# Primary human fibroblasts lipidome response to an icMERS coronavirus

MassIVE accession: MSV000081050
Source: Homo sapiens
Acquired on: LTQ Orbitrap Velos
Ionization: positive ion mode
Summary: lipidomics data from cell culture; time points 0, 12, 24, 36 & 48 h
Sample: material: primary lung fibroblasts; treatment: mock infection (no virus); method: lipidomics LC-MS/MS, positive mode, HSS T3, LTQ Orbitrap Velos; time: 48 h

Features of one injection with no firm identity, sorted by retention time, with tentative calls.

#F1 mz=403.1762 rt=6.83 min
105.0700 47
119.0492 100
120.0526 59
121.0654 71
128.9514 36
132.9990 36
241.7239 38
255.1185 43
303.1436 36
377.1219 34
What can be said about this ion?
Best ion formula, uncertain: C22H27O7+.

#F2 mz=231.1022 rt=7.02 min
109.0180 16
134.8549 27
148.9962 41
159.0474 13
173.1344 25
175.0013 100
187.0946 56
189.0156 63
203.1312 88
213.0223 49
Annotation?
Ion formula C14H15O3+; adduct and structure open. This scan alone may not settle the call. Much of the strong signal is not assigned to this ion.

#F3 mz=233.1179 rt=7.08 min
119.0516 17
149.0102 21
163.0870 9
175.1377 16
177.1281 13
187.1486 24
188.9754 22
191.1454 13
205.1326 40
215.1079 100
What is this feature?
Best ion formula, uncertain: C14H17O3+. Much of the strong signal is not assigned to this ion.

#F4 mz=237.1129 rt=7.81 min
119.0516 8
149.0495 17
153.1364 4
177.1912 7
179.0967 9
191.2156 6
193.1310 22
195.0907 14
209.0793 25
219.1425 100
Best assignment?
Ion formula C13H17O4+; adduct and structure open. This scan alone may not settle the call. Much of the strong signal is not assigned to this ion.

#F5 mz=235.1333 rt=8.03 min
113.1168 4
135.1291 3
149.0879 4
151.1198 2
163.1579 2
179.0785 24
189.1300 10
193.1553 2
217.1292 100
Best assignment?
Ion formula C14H19O3+; adduct and structure open. This scan alone may not settle the call. Much of the strong signal is not assigned to this ion.

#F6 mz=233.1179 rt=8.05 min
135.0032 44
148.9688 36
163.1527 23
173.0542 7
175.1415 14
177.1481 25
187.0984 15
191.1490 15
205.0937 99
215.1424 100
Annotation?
Ion formula C14H17O3+; adduct and structure open. This scan alone may not settle the call. Much of the strong signal is not assigned to this ion.

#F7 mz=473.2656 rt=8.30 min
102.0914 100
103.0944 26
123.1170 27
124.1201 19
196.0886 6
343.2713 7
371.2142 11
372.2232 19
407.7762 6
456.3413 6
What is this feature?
Small ions: 123.1170 C9H15+, 102.0914 C5H12NO+.

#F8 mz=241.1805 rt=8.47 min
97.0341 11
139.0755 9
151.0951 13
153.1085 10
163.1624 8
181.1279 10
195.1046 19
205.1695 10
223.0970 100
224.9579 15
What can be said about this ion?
Ion formula C14H25O3+; adduct and structure open. This scan alone may not settle the call. Much of the strong signal is not assigned to this ion.

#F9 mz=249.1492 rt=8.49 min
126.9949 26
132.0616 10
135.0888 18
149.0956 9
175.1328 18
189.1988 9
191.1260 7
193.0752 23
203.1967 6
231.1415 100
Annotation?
Best ion formula, uncertain: C15H21O3+.

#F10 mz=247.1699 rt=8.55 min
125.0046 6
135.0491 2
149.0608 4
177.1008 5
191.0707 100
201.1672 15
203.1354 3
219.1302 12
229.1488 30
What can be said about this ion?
Ion formula C16H23O2+; adduct and structure open. This scan alone may not settle the call. Much of the strong signal is not assigned to this ion.

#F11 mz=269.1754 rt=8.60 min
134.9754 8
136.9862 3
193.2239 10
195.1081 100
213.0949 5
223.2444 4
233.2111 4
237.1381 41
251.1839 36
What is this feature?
Ion formula C15H25O4+; adduct and structure open. This scan alone may not settle the call. Much of the strong signal is not assigned to this ion.

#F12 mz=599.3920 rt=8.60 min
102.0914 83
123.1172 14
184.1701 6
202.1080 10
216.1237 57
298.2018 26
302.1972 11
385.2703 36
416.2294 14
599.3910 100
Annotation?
Ranked ion formulas (unconfirmed): C31H55N2O9+ (score 0.43, explains 96%). Small ions: 123.1172 C9H15+, 102.0914 C5H12NO+.

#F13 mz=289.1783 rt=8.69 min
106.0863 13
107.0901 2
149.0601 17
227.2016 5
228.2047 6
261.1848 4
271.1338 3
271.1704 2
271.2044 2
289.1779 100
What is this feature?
No annotation.

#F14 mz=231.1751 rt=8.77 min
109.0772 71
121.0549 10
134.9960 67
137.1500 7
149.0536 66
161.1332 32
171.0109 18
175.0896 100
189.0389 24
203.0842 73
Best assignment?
Ion formula C16H23O+; adduct and structure open. This scan alone may not settle the call. Much of the strong signal is not assigned to this ion.

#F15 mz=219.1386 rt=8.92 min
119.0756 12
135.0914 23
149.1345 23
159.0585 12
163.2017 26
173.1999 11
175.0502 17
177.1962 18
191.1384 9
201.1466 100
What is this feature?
Ion formula C14H19O2+; adduct and structure open. This scan alone may not settle the call. Much of the strong signal is not assigned to this ion.

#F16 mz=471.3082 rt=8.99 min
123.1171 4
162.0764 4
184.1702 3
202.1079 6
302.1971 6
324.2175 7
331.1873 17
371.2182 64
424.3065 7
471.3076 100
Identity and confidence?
Best ion formula, uncertain: C24H43N2O7+. Estimated probability 0.78.
Annotated peaks: 123.1171: C9H15+; 162.0764: C6H12NO4+; 184.1702: C11H22NO+; 202.1079: C9H16NO4+; 302.1971: C15H28NO5+ loss of C9H15NO2; 324.2175: C18H30NO4+ loss of C6H13NO3; 331.1873: C15H27N2O6+ loss of C9H16O; 371.2182: C18H31N2O6+ loss of C6H12O; 471.3076: precursor

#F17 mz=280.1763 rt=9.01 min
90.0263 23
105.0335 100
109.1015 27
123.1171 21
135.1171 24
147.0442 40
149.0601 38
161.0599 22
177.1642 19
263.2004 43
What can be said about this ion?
Unknown.

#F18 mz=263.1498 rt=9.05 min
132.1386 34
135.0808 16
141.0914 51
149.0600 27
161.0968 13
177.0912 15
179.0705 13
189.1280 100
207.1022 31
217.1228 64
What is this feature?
Small ions: 141.0914 C8H13O2+, 132.1386 C7H18NO+.

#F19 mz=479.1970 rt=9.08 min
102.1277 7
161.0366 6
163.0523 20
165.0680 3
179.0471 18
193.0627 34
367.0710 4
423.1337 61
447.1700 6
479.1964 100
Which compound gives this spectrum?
Best ion formula, uncertain: C21H37O8P2+. Estimated probability 0.63.
Annotated peaks: 161.0366: C6H10O3P+; 163.0523: C6H12O3P+; 165.0680: C6H14O3P+; 179.0471: C6H12O4P+; 193.0627: C7H14O4P+; 367.0710: C13H21O8P2+ loss of C8H16; 423.1337: C17H29O8P2+ loss of C4H8; 447.1700: C20H33O7P2+ loss of CH4O; 479.1964: precursor

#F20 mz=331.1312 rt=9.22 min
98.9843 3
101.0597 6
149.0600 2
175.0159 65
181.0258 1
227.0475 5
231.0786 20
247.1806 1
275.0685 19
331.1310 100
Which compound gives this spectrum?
Best ion formula, uncertain: C15H24O6P+. Estimated probability 0.50.
Ranked candidates for C15H23O6P [M+H]+: 0.15 CCCCOP(=O)(OCC1(CO)COC1)Oc1ccccc1 (in silico); 0.85 none of these
Annotated peaks: 98.9843: H4O4P+; 101.0597: C5H9O2+; 175.0159: C6H8O4P+ loss of C9H16O2; 227.0475: C10H12O4P+ loss of C5H12O2; 231.0786: C10H16O4P+ loss of C5H8O2; 275.0685: C11H16O6P+ loss of C4H8; 331.1310: precursor

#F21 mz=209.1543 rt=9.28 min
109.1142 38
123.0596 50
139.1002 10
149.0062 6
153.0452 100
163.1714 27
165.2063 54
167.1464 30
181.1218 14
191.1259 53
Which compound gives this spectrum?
Ion formula C13H21O2+; adduct and structure open. This scan alone may not settle the call. Much of the strong signal is not assigned to this ion.

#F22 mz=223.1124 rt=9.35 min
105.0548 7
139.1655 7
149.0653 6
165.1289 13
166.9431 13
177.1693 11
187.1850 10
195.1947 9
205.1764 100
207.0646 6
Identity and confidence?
Ion formula C16H15O+; adduct and structure open. This scan alone may not settle the call. Much of the strong signal is not assigned to this ion.

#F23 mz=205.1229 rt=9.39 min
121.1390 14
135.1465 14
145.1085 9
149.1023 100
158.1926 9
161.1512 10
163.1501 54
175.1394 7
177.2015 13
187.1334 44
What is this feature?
Ion formula C13H17O2+; adduct and structure open. This scan alone may not settle the call. Much of the strong signal is not assigned to this ion.

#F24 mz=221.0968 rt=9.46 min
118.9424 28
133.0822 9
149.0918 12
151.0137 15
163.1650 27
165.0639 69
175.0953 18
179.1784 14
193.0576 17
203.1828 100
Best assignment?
Ion formula C16H13O+; adduct and structure open. This scan alone may not settle the call. Much of the strong signal is not assigned to this ion.

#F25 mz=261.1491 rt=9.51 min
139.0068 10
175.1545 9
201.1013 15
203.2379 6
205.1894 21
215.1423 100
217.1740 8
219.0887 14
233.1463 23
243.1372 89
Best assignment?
Ion formula C16H21O3+; adduct and structure open. This scan alone may not settle the call.

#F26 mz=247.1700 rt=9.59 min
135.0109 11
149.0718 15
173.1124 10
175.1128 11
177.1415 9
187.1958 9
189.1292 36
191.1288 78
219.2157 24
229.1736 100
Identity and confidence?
Ion formula C16H23O2+; adduct and structure open. This scan alone may not settle the call. Much of the strong signal is not assigned to this ion.

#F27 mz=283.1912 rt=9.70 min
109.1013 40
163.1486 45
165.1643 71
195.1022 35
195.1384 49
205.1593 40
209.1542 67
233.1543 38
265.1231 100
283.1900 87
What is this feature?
Ion C16H27O4+, likely [M+H]+ of C16H26O4; structure open. Estimated probability 0.86.
Annotated peaks: 109.1013: C8H13+ loss of C8H14O4; 163.1486: C12H19+ loss of C4H8O4; 165.1643: C12H21+ loss of C4H6O4; 195.1022: C11H15O3+ loss of C5H12O; 195.1384: C12H19O2+ loss of C4H8O2; 205.1593: C14H21O+ loss of C2H6O3; 209.1542: C13H21O2+ loss of C3H6O2; 233.1543: C15H21O2+ loss of CH6O2; 283.1900: precursor

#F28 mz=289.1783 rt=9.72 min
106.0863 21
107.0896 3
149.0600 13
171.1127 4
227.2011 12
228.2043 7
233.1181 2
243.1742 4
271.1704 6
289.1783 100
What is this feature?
Not annotated.

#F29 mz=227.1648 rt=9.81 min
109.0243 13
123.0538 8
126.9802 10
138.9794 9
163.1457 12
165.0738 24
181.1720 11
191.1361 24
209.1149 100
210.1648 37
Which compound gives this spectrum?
Ion formula C13H23O3+; adduct and structure open. This scan alone may not settle the call. Much of the strong signal is not assigned to this ion.

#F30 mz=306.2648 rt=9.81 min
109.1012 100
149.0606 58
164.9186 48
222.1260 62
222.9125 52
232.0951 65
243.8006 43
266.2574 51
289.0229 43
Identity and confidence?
Best ion formula, uncertain: C16H36NO4+. Another ion of the same compound would help confirm this.

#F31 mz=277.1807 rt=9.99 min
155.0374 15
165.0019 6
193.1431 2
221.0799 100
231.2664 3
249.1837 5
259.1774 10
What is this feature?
Best ion formula, uncertain: C17H25O3+. Another ion of the same compound would help confirm this. Much of the strong signal is not assigned to this ion.

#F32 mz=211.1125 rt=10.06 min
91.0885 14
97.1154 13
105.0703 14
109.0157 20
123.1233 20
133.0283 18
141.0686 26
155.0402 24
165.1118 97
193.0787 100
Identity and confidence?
Ion formula C15H15O+; adduct and structure open. This scan alone may not settle the call. Much of the strong signal is not assigned to this ion.

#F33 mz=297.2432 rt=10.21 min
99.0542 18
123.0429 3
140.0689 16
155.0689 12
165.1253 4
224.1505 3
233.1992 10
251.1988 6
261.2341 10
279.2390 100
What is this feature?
Ion formula C18H33O3+; adduct and structure open. This scan alone may not settle the call. Much of the strong signal is not assigned to this ion.

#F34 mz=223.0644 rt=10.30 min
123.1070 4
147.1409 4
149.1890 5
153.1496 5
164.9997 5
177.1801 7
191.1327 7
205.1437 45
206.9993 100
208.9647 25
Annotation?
Reads as siloxane background ion. This scan alone may not settle the call. Estimated probability 0.93.
